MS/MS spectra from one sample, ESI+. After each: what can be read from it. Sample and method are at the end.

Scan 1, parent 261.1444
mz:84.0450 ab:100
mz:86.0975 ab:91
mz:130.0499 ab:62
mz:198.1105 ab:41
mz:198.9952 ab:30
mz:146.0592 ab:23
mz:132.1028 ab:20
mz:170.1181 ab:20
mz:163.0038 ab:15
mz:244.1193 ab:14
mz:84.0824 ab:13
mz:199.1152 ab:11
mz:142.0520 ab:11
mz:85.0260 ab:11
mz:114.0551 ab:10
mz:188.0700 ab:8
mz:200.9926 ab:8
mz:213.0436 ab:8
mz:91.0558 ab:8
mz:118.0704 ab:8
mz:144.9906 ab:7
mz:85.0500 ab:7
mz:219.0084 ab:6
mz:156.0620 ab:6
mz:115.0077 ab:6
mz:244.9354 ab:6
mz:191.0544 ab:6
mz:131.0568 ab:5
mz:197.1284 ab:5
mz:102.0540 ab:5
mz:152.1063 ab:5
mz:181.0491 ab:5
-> Tentatively gamma-Glutamylleucine, CC(C)CC(NC(=O)CCC(N)C(=O)O)C(=O)O or a related isomer (C11H20N2O5, [M+H]+). A better scan would help confirm this. It comes off at 60 s.
Peaks: 197.1284: C10H17N2O2+ (loss of CH2O2 + H2O) | 170.1181: C9H16NO2+ (loss of C2H5NO3) | 152.1063: C9H14NO+ (loss of C2H7NO4) | 146.0592: C9H8NO+ (loss of C2H13NO4) | 142.0520: C9H6N2+• | 132.1028: C6H14NO2+ (loss of C5H7NO3) | 130.0499: C5H8NO3+ (loss of C6H13NO2) | 114.0551: C5H8NO2+ (loss of C6H13NO3) | 84.0450: C4H6NO+ (loss of C7H15NO4)
Chance of each structure for C11H20N2O5 [M+H]+: gamma-Glutamylleucine, CC(C)CC(NC(=O)CCC(N)C(=O)O)C(=O)O 0.31 | gamma-Glu-Ile, CCC(C)C(NC(=O)CCC(N)C(=O)O)C(=O)O 0.20 | Glu-Leu, CC(C)CC(NC(=O)C(N)CCC(=O)O)C(=O)O 0.06 | not listed 0.43

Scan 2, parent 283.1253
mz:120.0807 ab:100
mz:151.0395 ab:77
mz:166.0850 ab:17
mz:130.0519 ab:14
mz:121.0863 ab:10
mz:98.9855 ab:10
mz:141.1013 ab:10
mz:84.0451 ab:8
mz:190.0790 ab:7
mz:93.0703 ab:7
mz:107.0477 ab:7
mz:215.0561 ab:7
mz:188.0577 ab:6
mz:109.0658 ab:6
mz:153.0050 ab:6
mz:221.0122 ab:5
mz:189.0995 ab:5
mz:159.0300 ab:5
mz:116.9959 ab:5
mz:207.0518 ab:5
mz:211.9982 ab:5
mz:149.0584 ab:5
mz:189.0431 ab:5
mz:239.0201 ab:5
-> Best ion formula, uncertain: C17H19N2S+. A better scan would help confirm this. It comes off at 62 s.
Peaks: 130.0519: C8H6N2+• | 120.0807: C8H10N+ (loss of C9H9NS) | 93.0703: C7H9+ (loss of C10H10N2S)

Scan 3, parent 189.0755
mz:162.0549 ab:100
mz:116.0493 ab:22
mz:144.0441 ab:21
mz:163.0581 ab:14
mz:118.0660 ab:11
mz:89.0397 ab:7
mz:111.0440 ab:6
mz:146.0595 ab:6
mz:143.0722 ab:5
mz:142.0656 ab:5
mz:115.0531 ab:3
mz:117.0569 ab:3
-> Composition C8H13O5+; not identified further. Another ion of the same compound would help confirm this. Some main peaks are unassigned, so the spectrum may be mixed. It comes off at 66 s.

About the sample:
Organism or sample type: Homo sapiens
Acquired on: impact
Clinical group: type 1 diabetes
Method: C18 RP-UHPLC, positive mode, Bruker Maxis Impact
Material: Urine
Dataset: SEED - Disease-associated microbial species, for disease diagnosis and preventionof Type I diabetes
